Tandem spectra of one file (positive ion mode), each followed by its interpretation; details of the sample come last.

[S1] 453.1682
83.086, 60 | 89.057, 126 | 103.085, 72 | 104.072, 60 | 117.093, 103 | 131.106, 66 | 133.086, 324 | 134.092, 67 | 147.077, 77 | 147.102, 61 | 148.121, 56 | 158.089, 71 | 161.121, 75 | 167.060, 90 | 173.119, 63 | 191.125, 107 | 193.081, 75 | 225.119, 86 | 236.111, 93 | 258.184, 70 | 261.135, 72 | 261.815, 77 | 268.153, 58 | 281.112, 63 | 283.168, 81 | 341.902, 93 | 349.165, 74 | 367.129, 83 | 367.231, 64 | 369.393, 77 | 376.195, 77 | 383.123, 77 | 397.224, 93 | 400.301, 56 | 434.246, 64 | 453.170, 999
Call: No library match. No confident formula. By mass alone: 104.072 C4H10NO2+, 83.086 C6H11+. RT = 312 s

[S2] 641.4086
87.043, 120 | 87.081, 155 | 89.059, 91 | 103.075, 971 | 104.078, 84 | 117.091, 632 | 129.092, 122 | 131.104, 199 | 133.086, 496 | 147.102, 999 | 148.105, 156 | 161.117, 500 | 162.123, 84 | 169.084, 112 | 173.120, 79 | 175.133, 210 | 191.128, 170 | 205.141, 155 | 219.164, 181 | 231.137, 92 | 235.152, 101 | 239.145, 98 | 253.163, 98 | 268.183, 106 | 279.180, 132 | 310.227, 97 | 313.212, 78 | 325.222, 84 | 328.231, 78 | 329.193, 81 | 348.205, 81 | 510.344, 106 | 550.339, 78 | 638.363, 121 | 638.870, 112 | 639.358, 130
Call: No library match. No confident formula. By mass alone: 89.059 C4H9O2+, 87.043 C4H7O2+. RT = 315 s

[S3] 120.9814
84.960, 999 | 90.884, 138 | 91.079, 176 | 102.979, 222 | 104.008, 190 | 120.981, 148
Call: Likely inorganic or metal-containing ion. A better scan would help confirm this. RT = 298 s

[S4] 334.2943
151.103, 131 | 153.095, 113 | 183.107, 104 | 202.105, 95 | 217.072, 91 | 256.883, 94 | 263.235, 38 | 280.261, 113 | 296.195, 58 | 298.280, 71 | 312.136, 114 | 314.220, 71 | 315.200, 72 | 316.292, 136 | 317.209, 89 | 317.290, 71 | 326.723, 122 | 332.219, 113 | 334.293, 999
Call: Tentative composition C18H40NO4+. A better scan would help confirm this. RT = 290 s

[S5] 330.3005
95.083, 104 | 97.062, 115 | 97.100, 116 C7H13+ | 121.100, 118 C9H13+ | 165.130, 98 | 175.119, 118 | 211.209, 140 | 212.841, 146 | 213.023, 103 | 219.001, 121 | 221.090, 122 | 227.040, 148 | 228.235, 116 C14H30NO+ | 248.142, 92 | 254.246, 139 C16H32NO+ (loss of C3H8O2) | 258.887, 95 | 262.918, 101 | 264.261, 141 | 265.275, 90 | 267.071, 82 | 267.094, 88 | 271.898, 124 | 272.148, 82 | 281.923, 158 | 282.155, 99 | 283.297, 81 | 291.129, 182 | 294.281, 999 C19H36NO+ (loss of 2 H2O) | 295.228, 82 | 295.287, 122 | 308.906, 97 | 312.252, 92 | 312.288, 491 C19H38NO2+ (loss of H2O) | 313.297, 88 | 319.023, 144 | 330.302, 374 C19H40NO3+ (precursor)
Call: Tentative composition C19H40NO3+. RT = 308 s

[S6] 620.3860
87.044, 126 C4H7O2+ | 89.060, 512 C4H9O2+ | 103.075, 999 C5H11O2+ | 104.077, 218 | 117.090, 617 C6H13O2+ | 133.086, 830 C6H13O3+ | 147.103, 593 C7H15O3+ | 148.103, 192 | 161.116, 395 C8H17O3+ | 167.095, 113 | 173.119, 150 C9H17O3+ | 175.098, 152 C8H15O4+ | 177.109, 154 | 191.128, 313 C9H19O4+ | 199.092, 158 | 202.120, 241 | 205.142, 218 C10H21O4+ | 212.130, 142 C11H18NO3+ | 231.135, 220 | 249.169, 145 C12H25O5+ | 261.148, 115 C16H21O3+ | 267.173, 111 C19H23O+ | 281.200, 102 | 290.171, 144 | 297.190, 119 C13H29O7+ | 335.129, 99 | 386.031, 113 | 393.973, 131 | 443.280, 100 | 487.324, 124 C26H47O8+ | 521.286, 125 C21H45O14+ (loss of C6H13N) | 540.003, 104 | 587.865, 130 | 616.878, 135 | 617.366, 190 | 618.337, 156
Call: Tentative composition C27H58NO14+. RT = 284 s

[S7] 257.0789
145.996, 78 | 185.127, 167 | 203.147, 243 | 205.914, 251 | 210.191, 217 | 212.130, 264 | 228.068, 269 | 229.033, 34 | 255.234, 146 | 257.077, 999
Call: Tentative composition C13H14NaO4+. This ion alone may not settle the call. RT = 289 s

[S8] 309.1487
107.051, 23 C7H7O+ | 133.063, 25 | 134.066, 20 | 137.060, 57 C8H9O2+ | 147.047, 28 | 148.088, 21 | 149.061, 22 C9H9O2+ | 161.059, 65 C10H9O2+ | 162.065, 81 | 173.063, 17 | 175.076, 49 C11H11O2+ | 177.089, 35 C11H13O2+ | 191.128, 20 | 193.160, 21 | 201.091, 29 C13H13O2+ | 202.109, 17 | 203.141, 16 | 207.078, 27 C15H11O+ | 213.056, 17 C13H9O3+ (loss of C7H12) | 213.090, 23 C14H13O2+ (loss of C6H8O) | 228.070, 19 | 229.078, 32 | 233.062, 17 | 235.074, 144 C16H11O2+ (loss of C4H10O) | 252.078, 38 | 255.100, 34 C16H15O3+ (loss of C4H6) | 265.087, 25 C17H13O3+ (loss of C3H8) | 267.100, 38 C17H15O3+ (loss of C3H6) | 268.107, 24 | 277.121, 34 C19H17O2+ (loss of CH4O) | 278.134, 19 | 285.049, 18 | 290.902, 20 | 293.194, 19 | 305.081, 17 | 309.149, 999 C20H21O3+ (precursor)
Call: Tentative composition C20H21O3+. RT = 288 s

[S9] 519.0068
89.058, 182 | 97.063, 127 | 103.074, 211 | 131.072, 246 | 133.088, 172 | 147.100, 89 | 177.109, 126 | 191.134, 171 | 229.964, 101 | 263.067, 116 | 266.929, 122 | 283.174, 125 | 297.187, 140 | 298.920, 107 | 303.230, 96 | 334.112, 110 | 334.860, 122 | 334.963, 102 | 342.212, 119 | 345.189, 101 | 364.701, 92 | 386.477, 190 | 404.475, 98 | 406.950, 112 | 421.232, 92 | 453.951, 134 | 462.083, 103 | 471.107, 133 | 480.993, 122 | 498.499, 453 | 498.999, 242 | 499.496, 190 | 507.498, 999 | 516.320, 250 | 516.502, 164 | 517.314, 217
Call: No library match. No confident formula. Precursor loses HF to 498.999. By mass alone: 89.058 C4H9O2+. Possible markers: 89.058 (polyethylene glycol unit). RT = 310 s

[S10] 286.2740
97.103, 69 C7H13+ | 106.091, 92 | 125.131, 42 C9H17+ | 135.118, 105 C10H15+ | 197.189, 120 C13H25O+ (loss of C4H11NO) | 203.084, 75 | 220.196, 85 | 226.213, 67 | 228.925, 29 | 238.255, 145 C16H32N+ (loss of CH4O2) | 239.256, 105 | 242.102, 108 | 245.105, 58 | 247.147, 87 | 256.934, 56 | 267.330, 39 | 268.261, 999 C17H34NO+ (loss of H2O) | 268.308, 86 | 269.225, 42 | 269.267, 195
Call: C17H36NO2+; most likely C17H35NO2 as [M+H]+. No structure assigned. A better scan would help confirm this. RT = 314 s

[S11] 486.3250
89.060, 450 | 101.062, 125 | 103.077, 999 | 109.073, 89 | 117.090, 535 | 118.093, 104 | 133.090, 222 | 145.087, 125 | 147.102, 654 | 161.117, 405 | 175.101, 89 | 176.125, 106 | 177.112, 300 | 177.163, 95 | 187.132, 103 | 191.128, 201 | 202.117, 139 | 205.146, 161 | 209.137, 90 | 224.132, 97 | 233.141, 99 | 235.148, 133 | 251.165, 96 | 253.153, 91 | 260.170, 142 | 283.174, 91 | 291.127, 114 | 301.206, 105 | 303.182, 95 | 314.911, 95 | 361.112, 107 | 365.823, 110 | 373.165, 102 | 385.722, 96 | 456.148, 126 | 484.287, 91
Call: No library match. No confident formula. By mass alone: 103.077 C5H11O2+, 89.060 C4H9O2+. Possible markers: 89.060 (polyethylene glycol unit). RT = 279 s

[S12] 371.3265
268.263, 999 C17H34NO+ | 269.267, 163 | 371.326, 202 C21H43N2O3+ (precursor)
Call: Tentative composition C21H43N2O3+. RT = 313 s

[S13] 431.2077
114.961, 93 | 123.074, 129 | 133.065, 999 C9H9O+ | 147.063, 109 | 147.102, 105 C7H15O3+ | 153.091, 112 C9H13O2+ | 167.093, 94 C6H15O5+ | 167.108, 94 C10H15O2+ | 195.093, 73 | 196.140, 89 | 213.146, 118 C12H21O3+ | 216.130, 92 | 260.093, 132 | 276.142, 156 | 279.122, 88 C15H19O5+ | 285.167, 84 | 297.132, 934 C15H21O6+ | 298.129, 90 | 298.183, 77 | 299.125, 141 C18H19O4+ | 305.164, 93 | 311.246, 120 | 318.994, 102 | 325.136, 140 | 332.857, 78 | 342.109, 128 | 349.696, 132 | 350.179, 153 | 388.897, 133 | 397.231, 89 | 397.271, 77 | 404.903, 89 | 410.880, 98 | 411.849, 108 | 412.145, 80 | 429.285, 262
Call: Tentative composition C24H31O7+. RT = 297 s

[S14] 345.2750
137.059, 27 | 218.999, 28 | 226.217, 999 C14H28NO+ | 226.278, 32 | 227.220, 130 | 228.182, 27 | 233.071, 28 | 263.078, 26 | 290.906, 23 | 291.127, 31 | 320.942, 29 | 343.214, 28 | 345.273, 751 C18H37N2O4+ (precursor)
Call: C18H37N2O4+; most likely C18H36N2O4 as [M+H]+. No structure assigned. A better scan would help confirm this. RT = 276 s.
Structure candidates for C18H36N2O4 [M+H]+, most likely first: CCCCCCCCCCCC(=O)NCCN(CCO)CC(=O)O, p=35% | CCCCCCCCCCCC(=O)N(CCO)CCNCC(=O)O, p=3% | something else, p=62%

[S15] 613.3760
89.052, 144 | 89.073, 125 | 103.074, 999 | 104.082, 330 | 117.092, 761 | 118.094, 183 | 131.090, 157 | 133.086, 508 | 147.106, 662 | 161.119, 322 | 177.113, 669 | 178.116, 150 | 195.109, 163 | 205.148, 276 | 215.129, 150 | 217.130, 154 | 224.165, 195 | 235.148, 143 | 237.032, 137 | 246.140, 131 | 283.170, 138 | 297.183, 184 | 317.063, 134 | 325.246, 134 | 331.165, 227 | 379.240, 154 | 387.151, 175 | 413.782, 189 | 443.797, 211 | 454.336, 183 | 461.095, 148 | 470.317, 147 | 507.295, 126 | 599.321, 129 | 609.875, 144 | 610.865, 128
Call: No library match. No confident formula. By mass alone: 104.082 C3H10N3O+, 89.073 C3H9N2O+. RT = 274 s

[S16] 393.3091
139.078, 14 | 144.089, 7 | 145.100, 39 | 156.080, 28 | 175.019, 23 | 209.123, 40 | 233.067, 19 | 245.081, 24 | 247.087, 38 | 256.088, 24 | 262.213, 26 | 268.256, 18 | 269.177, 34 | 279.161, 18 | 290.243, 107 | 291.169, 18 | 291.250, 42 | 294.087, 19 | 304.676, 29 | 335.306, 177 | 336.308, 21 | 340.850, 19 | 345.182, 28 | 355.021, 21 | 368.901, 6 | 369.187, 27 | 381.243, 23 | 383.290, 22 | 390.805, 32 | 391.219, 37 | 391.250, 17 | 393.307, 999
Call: Tentative composition C21H42N2NaO3+. A better scan would help confirm this. RT = 315 s

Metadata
Sample origin: Homo sapiens
Instrument: maXis
Preparation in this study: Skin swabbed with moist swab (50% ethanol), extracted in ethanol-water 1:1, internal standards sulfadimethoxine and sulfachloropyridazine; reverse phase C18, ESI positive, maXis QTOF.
Clinical group: healthy
Extract: ethanol-water 1:1
Method: C18 reverse phase, ESI positive, maXis
Material: facial skin swab
Project: Shiseido skin samples
Accession: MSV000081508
